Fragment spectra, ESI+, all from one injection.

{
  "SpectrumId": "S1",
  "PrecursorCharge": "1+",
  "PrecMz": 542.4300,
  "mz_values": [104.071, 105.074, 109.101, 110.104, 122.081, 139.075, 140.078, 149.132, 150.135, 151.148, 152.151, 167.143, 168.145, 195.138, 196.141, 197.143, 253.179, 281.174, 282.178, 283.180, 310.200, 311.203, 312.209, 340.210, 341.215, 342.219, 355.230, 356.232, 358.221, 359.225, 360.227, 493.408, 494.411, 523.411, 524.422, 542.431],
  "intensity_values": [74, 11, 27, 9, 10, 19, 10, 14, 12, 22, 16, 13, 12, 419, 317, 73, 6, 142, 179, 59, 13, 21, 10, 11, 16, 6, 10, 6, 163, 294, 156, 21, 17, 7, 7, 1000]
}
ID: Small ions: 151.148 C11H19+, 109.101 C8H13+, 104.071 C4H10NO2+. No confident formula. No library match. Retention time: 19.9 min.

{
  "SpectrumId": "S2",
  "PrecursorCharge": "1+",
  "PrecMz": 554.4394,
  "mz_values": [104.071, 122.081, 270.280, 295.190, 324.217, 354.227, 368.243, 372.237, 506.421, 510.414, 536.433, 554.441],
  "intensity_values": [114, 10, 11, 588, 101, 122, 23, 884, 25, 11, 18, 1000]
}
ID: Ion formula probably C32H60NO6+. This scan alone may not settle the call. (p = 0.82). Retention time: 19.9 min.
Assigned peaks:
  104.071: C4H10NO2+
  295.190: C17H27O4+
  324.217: C18H30NO4+
  354.227: C19H32NO5+
  372.237: C19H34NO6+
  554.441: C32H60NO6+ precursor

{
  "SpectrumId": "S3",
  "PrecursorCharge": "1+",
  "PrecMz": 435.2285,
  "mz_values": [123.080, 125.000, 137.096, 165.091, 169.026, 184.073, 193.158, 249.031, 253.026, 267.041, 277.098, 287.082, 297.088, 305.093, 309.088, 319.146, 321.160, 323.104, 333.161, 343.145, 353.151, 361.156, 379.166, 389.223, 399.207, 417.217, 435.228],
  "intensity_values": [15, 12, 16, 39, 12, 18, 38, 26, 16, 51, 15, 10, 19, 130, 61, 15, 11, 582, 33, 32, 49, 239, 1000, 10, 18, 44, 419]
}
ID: Precursor loses C4H8 to 379.166. Candidate ion formulas, none certain: C24H36O5P+ (score 0.45, explains 97%). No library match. Retention time: 20.2 min.

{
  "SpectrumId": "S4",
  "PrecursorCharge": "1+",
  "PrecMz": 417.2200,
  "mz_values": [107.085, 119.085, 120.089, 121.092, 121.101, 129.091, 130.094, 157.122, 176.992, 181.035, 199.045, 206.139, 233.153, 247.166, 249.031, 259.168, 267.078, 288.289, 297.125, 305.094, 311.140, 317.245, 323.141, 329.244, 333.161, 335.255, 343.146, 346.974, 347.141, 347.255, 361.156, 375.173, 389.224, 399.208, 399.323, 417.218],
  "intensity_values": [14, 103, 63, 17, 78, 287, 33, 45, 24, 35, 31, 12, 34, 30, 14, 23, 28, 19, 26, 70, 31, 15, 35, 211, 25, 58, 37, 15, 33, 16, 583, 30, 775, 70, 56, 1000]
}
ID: Small ions: 157.122 C9H17O2+, 129.091 C7H13O2+, 121.101 C9H13+, 119.085 C9H11+. Candidate ion formulas, none certain: C23H33N2O3S+ (score 0.42, explains 79%). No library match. Retention time: 20.2 min.

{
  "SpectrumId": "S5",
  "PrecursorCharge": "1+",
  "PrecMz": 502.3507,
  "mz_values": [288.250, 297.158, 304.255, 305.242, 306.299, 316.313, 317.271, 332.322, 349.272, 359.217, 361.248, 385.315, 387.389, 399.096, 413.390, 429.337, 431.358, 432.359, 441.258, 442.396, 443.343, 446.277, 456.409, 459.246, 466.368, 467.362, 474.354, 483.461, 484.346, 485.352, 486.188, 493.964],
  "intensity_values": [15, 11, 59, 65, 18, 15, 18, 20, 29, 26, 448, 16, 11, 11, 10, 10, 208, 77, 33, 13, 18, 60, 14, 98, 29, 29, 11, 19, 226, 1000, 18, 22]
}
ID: Ion formula probably C30H48NO5+. (p = 0.53). Retention time: 20.4 min.
Assigned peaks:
  485.352: C30H47NO4+•

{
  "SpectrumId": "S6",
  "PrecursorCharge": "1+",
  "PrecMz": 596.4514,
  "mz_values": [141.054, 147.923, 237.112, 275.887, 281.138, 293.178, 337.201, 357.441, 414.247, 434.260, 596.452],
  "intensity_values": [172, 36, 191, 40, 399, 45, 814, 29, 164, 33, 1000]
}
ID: Candidate ion formulas, none certain: C34H62NO7+ (score 0.78, explains 80%). If C34H62NO7+: main product ions: 414.247 C21H36NO7+, 337.201 C19H29O5+, 281.138 C15H21O5+, 237.112 C13H17O4+, 141.054 C7H9O3+. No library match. Retention time: 20.5 min.

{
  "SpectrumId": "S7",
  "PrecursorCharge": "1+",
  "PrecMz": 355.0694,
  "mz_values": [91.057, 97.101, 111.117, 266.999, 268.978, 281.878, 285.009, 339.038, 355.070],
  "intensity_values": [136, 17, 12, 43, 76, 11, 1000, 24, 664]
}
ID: Reads as siloxane background ion. (p = 0.95). Retention time: 20.6 min.

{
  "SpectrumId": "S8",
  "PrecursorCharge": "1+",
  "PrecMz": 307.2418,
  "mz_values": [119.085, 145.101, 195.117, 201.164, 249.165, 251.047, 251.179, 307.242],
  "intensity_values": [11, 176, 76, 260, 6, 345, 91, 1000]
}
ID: Precursor loses C4H8 to 251.179. Small ions: 145.101 C11H13+. No confident formula. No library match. Retention time: 20.7 min.

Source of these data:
Source: Homo sapiens
Acquired on: LTQ Orbitrap Velos
Preparation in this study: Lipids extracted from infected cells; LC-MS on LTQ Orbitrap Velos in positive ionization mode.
Run details: time: 60 h post-infection; strain: 2B4; method: lipidomics, positive ionization, LTQ Orbitrap Velos; material: cells; dose: MOI 5; treatment: mock infection
Title: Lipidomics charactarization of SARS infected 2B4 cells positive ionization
